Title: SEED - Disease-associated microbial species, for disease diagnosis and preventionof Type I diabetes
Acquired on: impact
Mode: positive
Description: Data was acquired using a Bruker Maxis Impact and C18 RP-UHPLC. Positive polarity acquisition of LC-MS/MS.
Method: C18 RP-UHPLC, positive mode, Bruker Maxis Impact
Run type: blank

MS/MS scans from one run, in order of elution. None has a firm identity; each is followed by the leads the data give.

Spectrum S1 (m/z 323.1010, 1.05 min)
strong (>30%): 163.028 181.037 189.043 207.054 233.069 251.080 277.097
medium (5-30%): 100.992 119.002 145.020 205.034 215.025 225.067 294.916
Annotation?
Likely metal adduct ion.

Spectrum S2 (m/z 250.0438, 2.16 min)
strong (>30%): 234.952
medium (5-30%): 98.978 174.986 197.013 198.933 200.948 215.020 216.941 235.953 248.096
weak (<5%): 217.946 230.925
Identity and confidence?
Likely inorganic or metal-containing ion.

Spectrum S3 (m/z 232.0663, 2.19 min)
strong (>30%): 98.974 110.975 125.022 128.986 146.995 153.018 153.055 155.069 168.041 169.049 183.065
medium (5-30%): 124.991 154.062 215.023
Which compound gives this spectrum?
Ranked ion formulas (unconfirmed): C9H14NO4S+ (score 0.13, explains 85%).
